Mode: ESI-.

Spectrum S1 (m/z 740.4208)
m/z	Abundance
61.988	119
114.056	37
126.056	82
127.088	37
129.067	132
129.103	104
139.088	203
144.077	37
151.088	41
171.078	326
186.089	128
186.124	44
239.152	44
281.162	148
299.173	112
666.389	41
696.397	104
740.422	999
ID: Fragments with one fitting formula: 171.078 C7H11N2O3-, 151.088 C8H11N2O-, 139.088 C7H11N2O-, 129.103 C6H13N2O-, 129.067 C5H9N2O2-, 127.088 C6H11N2O-, 126.056 C6H8NO2-, 114.056 C5H8NO2-. Energy setting: 27.5.

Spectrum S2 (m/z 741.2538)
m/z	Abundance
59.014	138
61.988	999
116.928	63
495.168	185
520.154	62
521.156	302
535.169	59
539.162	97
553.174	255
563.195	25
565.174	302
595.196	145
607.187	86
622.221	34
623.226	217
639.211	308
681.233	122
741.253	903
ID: Losses from the precursor: C2H4O2 to 681.233, C6H10O4 to 595.196. Fragments with one fitting formula: 59.014 C2H3O2-. Energy setting: 27.5.

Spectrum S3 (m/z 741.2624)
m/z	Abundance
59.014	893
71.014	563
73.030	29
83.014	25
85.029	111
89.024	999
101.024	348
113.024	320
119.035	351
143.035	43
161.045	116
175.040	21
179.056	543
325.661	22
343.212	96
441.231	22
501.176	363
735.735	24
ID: C34H45O18-; most likely C32H42O16 as [M+CH3COO]-. No structure assigned. (p = 0.77). Energy setting: 27.5.
Fragment ions: m/z 59.014 C2H3O2-; m/z 71.014 C3H3O2-; m/z 85.029 C4H5O2-; m/z 89.024 C3H5O3-; m/z 101.024 C4H5O3-; m/z 113.024 C5H5O3-; m/z 119.035 C4H7O4-; m/z 143.035 C6H7O4-; m/z 161.045 C6H9O5-; m/z 179.056 C6H11O6-; m/z 343.212 C18H31O6-; m/z 501.176 C26H29O10-

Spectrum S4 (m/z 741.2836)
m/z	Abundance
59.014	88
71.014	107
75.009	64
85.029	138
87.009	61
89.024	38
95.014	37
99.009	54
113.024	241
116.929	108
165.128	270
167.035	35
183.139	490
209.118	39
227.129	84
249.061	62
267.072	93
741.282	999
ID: Ranked ion formulas (unconfirmed): C31H49O20- (score 0.75, explains 92%). If C31H49O20-: fragment formulas: 267.072 C9H15O9-, 249.061 C9H13O8-, 227.129 C12H19O4-, 209.118 C12H17O3-, 183.139 C11H19O2-, 167.035 C8H7O4-, 165.128 C11H17O-, 113.024 C5H5O3-, 99.009 C4H3O3-, 95.014 C5H3O2-, 89.024 C3H5O3-, 87.009 C3H3O3-, 85.029 C4H5O2-, 75.009 C2H3O3-, 71.014 C3H3O2-, 59.014 C2H3O2-. Energy setting: 27.5.

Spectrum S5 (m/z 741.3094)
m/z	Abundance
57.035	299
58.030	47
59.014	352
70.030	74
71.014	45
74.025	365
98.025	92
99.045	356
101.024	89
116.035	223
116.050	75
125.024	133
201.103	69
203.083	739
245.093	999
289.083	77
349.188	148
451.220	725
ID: Fragments with one fitting formula: 116.050 C8H6N-, 116.035 C4H6NO3-, 101.024 C4H5O3-, 99.045 C5H7O2-, 98.025 C4H4NO2-, 74.025 C2H4NO2-, 70.030 C3H4NO-, 59.014 C2H3O2-, 57.035 C3H5O-. Ranked ion formulas (unconfirmed): C34H49N2O16- (score 0.12, explains 100%). Energy setting: 27.5.

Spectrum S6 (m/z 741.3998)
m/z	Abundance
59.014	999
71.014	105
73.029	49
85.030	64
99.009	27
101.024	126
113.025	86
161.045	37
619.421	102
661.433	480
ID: Losses from the precursor: HPO3 to 661.433. Ranked ion formulas (unconfirmed): C38H62O12P- (score 0.51, explains 98%). If right, neutral C38H63O12P, [M-H]-. If C38H62O12P-: fragments: 661.433 C38H61O9-, 619.421 C36H59O8-, 113.025 C5H5O3-, 101.024 C4H5O3-, 85.030 C4H5O2-, 73.029 C3H5O2-, 71.014 C3H3O2-, 59.014 C2H3O2-. Energy setting: 27.5.

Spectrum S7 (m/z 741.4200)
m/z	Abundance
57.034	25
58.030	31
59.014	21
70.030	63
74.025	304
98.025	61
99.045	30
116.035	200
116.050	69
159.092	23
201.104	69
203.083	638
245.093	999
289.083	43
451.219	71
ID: Fragments with one fitting formula: 116.050 C8H6N-, 116.035 C4H6NO3-, 98.025 C4H4NO2-, 74.025 C2H4NO2-, 70.030 C3H4NO-. Energy setting: 27.5.

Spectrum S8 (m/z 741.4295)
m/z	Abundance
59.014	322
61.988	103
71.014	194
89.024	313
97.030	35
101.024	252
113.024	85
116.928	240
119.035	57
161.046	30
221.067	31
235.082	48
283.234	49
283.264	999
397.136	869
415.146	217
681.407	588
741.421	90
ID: Fragments with one fitting formula: 113.024 C5H5O3-, 101.024 C4H5O3-, 89.024 C3H5O3-, 71.014 C3H3O2-, 59.014 C2H3O2-. Energy setting: 27.5.

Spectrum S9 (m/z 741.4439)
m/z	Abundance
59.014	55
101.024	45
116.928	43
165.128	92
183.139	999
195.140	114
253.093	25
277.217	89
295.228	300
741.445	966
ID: Ranked ion formulas (unconfirmed): C39H65O13- (score 0.81, explains 85%). If C39H65O13-: peaks explained: 295.228 C18H31O3-, 277.217 C18H29O2-, 195.140 C12H19O2-, 183.139 C11H19O2-, 165.128 C11H17O-, 101.024 C4H5O3-, 59.014 C2H3O2-. Energy setting: 27.5.

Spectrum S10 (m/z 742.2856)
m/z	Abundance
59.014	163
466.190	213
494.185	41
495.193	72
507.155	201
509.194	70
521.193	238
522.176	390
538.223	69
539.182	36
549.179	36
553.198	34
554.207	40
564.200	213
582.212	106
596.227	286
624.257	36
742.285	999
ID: Losses from the precursor: C6H10O4 to 596.227. Fragments with one fitting formula: 59.014 C2H3O2-. Energy setting: 27.5.

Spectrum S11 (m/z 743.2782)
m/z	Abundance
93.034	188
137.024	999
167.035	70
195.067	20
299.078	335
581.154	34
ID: Best ion formula, uncertain: C34H47O18-. (p = 0.51). Energy setting: 27.5.
Fragment ions: m/z 93.034 C6H5O-; m/z 137.024 C7H5O3-; m/z 167.035 C8H7O4-; m/z 299.078 C13H15O8-

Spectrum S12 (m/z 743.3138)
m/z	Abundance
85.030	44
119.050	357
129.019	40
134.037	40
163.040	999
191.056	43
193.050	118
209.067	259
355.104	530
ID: Ranked ion formulas (unconfirmed): C35H51O17- (score 0.84, explains 96%). If right, neutral C35H52O17, [M-H]-. If C35H51O17-: fragments: 355.104 C16H19O9-, 209.067 C7H13O7-, 193.050 C10H9O4-, 191.056 C7H11O6-, 163.040 C9H7O3-, 129.019 C5H5O4-, 119.050 C8H7O-, 85.030 C4H5O2-. Energy setting: 27.5.

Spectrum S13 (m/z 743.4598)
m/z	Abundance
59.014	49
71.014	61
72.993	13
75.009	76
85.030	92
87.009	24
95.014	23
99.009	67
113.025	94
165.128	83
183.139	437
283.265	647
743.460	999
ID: Ranked ion formulas (unconfirmed): C39H67O13- (score 0.73, explains 94%); C40H63N4O9- (score 0.14, explains 98%). If C39H67O13-: fragments: 283.265 C18H35O2-, 183.139 C11H19O2-, 165.128 C11H17O-, 113.025 C5H5O3-, 99.009 C4H3O3-, 85.030 C4H5O2-, 75.009 C2H3O3-, 71.014 C3H3O2-, 59.014 C2H3O2-. Energy setting: 27.5.

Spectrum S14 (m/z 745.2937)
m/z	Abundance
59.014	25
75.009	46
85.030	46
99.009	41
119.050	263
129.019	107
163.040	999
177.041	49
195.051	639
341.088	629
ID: Ranked ion formulas (unconfirmed): C34H49O18- (score 0.69, explains 100%). If C34H49O18-: fragments: 341.088 C15H17O9-, 195.051 C6H11O7-, 177.041 C6H9O6-, 163.040 C9H7O3-, 129.019 C5H5O4-, 119.050 C8H7O-, 99.009 C4H3O3-, 85.030 C4H5O2-, 75.009 C2H3O3-. Energy setting: 27.5.

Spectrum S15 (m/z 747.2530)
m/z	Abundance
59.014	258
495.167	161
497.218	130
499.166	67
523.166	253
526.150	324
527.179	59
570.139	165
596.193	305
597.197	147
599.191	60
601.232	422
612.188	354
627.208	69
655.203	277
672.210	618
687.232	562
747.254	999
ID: Losses from the precursor: C2H4O2 to 687.232. Fragments with one fitting formula: 59.014 C2H3O2-. Energy setting: 27.5.

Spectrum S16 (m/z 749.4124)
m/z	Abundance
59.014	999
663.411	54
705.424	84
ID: Best ion formula, uncertain: C40H61O13-. (p = 0.82). Energy setting: 27.5.
Fragment ions: m/z 59.014 C2H3O2-; m/z 663.411 C37H59O10- (C3H2O3 lost); m/z 705.424 C39H61O11- (CO2 lost)

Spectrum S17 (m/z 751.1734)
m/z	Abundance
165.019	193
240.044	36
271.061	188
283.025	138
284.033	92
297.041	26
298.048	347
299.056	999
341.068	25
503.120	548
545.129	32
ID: C33H35O20-; most likely C33H36O20 as [M-H]-. No structure assigned. (p = 0.72). Energy setting: 27.5.
Fragment ions: m/z 165.019 C8H5O4-; m/z 271.061 C15H11O5-; m/z 298.048 C16H10O6-•; m/z 299.056 C16H11O6-; m/z 503.120 C24H23O12-

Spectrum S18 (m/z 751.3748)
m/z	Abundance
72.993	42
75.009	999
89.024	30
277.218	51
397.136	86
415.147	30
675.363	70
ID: Ranked ion formulas (unconfirmed): C35H59O17- (score 0.88, explains 96%). If C35H59O17-: main product ions: 675.363 C33H55O14-, 397.136 C15H25O12-, 277.218 C18H29O2-, 75.009 C2H3O3-, 72.993 C2HO3-. Energy setting: 27.5.

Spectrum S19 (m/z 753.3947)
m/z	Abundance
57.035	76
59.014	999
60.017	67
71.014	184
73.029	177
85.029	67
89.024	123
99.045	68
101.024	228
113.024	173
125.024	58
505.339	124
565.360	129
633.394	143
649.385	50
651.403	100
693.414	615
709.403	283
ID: Fragments with one fitting formula: 125.024 C6H5O3-, 113.024 C5H5O3-, 101.024 C4H5O3-, 99.045 C5H7O2-, 89.024 C3H5O3-, 85.029 C4H5O2-, 73.029 C3H5O2-, 71.014 C3H3O2-, 59.014 C2H3O2-, 57.035 C3H5O-. Energy setting: 27.5.

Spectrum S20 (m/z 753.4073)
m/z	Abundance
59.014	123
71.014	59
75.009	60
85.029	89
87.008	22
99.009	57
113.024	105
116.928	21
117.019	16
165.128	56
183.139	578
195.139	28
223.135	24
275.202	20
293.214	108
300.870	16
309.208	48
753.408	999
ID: Best ion formula, uncertain: C39H61O14-. (p = 0.65). Energy setting: 27.5.
Fragment ions: m/z 59.014 C2H3O2-; m/z 71.014 C3H3O2-; m/z 75.009 C2H3O3-; m/z 85.029 C4H5O2-; m/z 99.009 C4H3O3-; m/z 113.024 C5H5O3-; m/z 165.128 C11H17O-; m/z 183.139 C11H19O2-; m/z 195.139 C12H19O2-; m/z 223.135 C13H19O3-; m/z 293.214 C18H29O3-; m/z 309.208 C18H29O4-; m/z 753.408 C39H61O14- precursor

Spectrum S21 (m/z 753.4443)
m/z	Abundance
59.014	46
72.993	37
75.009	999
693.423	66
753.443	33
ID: Best ion formula, uncertain: C40H65O13-. (p = 0.68). Energy setting: 27.5.
Fragment ions: m/z 59.014 C2H3O2-; m/z 75.009 C2H3O3-; m/z 693.423 C38H61O11- (C2H4O2 lost); m/z 753.443 C40H65O13- precursor

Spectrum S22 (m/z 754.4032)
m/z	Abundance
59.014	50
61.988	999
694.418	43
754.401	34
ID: Ranked ion formulas (unconfirmed): C38H60NO14- (score 0.35, explains 100%). Energy setting: 27.5.

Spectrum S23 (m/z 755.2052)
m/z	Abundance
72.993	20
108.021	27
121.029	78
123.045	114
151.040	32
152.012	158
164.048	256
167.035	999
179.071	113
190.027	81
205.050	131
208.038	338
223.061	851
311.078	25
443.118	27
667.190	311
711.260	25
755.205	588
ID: Best ion formula, uncertain: C33H39O20-. (p = 0.81). Energy setting: 27.5.
Fragment ions: m/z 121.029 C7H5O2-; m/z 123.045 C7H7O2-; m/z 152.012 C7H4O4-•; m/z 164.048 C9H8O3-•; m/z 167.035 C8H7O4-; m/z 179.071 C10H11O3-; m/z 205.050 C11H9O4-; m/z 208.038 C10H8O5-•; m/z 223.061 C11H11O5-; m/z 667.190 C30H35O17- (C3H4O3 lost); m/z 755.205 C33H39O20- precursor

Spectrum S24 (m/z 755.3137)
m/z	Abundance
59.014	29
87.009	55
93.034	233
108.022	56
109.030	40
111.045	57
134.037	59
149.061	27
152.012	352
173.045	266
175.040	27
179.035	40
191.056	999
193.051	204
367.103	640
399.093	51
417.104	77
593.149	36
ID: Ranked ion formulas (unconfirmed): C36H51O17- (score 0.90, explains 97%). If right, neutral C36H52O17, [M-H]-. If C36H51O17-: peaks explained: 417.104 C17H21O12-, 399.093 C17H19O11-, 367.103 C17H19O9-, 193.051 C10H9O4-, 191.056 C7H11O6-, 179.035 C9H7O4-, 173.045 C7H9O5-, 111.045 C6H7O2-, 109.030 C6H5O2-, 93.034 C6H5O-, 87.009 C3H3O3-. Energy setting: 27.5.

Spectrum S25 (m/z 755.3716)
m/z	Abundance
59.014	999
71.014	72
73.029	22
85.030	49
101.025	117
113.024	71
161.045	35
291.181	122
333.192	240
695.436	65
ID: Best ion formula, uncertain: C34H59O18-. (p = 0.78). Energy setting: 27.5.
Fragment ions: m/z 59.014 C2H3O2-; m/z 71.014 C3H3O2-; m/z 85.030 C4H5O2-; m/z 101.025 C4H5O3-; m/z 113.024 C5H5O3-; m/z 291.181 C14H27O6-; m/z 333.192 C16H29O7-

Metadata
Species named by the depositors: Astragalus membranaceus
Mass spectrometer: Q Exactive
Dataset: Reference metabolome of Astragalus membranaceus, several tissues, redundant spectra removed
